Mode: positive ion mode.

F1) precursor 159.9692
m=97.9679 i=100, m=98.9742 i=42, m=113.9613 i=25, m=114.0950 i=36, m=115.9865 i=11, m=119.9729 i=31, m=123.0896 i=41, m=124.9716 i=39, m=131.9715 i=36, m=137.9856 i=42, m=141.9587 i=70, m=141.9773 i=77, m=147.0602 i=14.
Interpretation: Tentative composition C4H2NO4S+. This scan alone may not settle the call. Retention 1.6 min.

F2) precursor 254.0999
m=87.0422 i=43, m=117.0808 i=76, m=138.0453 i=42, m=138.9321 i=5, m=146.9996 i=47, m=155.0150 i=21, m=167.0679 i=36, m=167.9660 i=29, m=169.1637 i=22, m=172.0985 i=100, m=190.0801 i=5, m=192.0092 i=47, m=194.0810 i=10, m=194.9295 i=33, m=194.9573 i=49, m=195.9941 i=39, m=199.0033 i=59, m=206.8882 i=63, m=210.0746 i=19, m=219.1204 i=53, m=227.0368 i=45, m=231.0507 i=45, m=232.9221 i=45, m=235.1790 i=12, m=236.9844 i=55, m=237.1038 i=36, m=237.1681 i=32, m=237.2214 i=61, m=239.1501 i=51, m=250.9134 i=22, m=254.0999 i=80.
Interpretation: Tentative composition C10H17NNaO5+. This ion alone may not settle the call. Some main peaks are unassigned, so the spectrum may be mixed. Retention 1.8 min.

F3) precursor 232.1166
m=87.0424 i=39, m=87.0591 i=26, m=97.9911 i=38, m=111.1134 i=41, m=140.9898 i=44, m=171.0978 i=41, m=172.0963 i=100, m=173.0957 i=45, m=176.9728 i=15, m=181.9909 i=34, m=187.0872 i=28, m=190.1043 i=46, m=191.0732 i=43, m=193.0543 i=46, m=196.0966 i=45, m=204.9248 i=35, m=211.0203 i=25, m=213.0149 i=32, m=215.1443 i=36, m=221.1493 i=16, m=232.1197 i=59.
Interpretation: Tentative composition C10H18NO5+. This scan alone may not settle the call. Some main peaks are unassigned, so the spectrum may be mixed. Retention 2.1 min.

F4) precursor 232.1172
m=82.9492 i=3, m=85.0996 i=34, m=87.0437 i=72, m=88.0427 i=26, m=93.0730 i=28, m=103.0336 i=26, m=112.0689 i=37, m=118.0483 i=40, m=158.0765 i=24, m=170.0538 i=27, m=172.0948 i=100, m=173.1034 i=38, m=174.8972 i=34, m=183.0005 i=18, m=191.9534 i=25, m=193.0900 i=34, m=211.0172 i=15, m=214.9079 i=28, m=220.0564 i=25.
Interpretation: Tentative composition C10H18NO5+. This scan alone may not settle the call. Some main peaks are unassigned, so the spectrum may be mixed. Retention 2.1 min.

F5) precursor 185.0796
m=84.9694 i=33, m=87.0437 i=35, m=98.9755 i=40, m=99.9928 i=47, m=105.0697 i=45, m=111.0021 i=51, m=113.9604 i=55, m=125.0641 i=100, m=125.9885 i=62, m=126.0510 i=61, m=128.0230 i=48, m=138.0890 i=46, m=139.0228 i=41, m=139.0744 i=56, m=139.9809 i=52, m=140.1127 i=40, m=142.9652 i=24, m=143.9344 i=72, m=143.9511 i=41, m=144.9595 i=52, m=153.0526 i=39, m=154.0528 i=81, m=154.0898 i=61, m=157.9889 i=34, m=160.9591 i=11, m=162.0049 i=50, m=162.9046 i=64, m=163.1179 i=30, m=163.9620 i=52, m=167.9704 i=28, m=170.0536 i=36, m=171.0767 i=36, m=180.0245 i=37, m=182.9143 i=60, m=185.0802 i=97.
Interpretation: Tentative composition C9H13O4+. This spectrum alone may not be enough to confirm it. Some main peaks are unassigned, so the spectrum may be mixed. Retention 2.2 min.

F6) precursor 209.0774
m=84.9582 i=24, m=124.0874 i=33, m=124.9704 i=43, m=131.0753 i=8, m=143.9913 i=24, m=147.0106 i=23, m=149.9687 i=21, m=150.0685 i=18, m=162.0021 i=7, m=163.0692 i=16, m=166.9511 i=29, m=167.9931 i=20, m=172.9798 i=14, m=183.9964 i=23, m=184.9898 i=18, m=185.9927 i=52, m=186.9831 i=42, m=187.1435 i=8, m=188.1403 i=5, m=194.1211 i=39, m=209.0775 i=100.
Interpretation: Tentative composition C9H14NaO4+. This ion alone may not settle the call. Some main peaks are unassigned, so the spectrum may be mixed. Retention 2.4 min.

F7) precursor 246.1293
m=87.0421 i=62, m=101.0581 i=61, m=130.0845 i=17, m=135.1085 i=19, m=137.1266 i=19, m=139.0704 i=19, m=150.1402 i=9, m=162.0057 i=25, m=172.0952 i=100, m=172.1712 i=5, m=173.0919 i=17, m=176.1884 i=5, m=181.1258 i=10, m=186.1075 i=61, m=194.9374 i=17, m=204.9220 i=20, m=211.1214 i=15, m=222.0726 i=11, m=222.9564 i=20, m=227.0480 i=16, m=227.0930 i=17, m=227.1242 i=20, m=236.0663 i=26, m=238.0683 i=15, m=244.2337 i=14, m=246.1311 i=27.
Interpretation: Neutral losses: C2H4O2 to 186.1075. Formula: undetermined. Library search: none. Retention 2.9 min.

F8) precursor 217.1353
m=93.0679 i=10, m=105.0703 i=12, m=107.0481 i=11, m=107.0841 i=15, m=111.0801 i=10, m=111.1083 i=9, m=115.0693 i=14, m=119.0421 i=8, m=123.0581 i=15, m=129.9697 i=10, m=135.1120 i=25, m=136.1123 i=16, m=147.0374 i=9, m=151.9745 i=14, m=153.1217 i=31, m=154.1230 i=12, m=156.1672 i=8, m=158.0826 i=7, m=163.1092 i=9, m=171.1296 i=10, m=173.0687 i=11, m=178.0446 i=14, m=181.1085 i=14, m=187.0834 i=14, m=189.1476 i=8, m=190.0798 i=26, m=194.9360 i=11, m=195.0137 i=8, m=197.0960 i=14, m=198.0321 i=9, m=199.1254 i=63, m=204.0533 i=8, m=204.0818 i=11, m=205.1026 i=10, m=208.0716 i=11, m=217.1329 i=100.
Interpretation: Neutral losses: H2O to 199.1254, CH2O2 to 171.1296. Low-mass fragments fit 136.1123 C9H14N+, 105.0703 C8H9+. Formula: undetermined. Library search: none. Retention 4.0 min.

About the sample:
Listed for the study as a whole: Homo sapiens, environmental samples
MS platform: maXis
Preparation in this study: Skin swabs extracted; C18 reversed-phase LC-MS/MS, positive mode, maXis qTOF.
Method: C18 reversed-phase, positive mode, maXis
Material: DEET insect repellent
Data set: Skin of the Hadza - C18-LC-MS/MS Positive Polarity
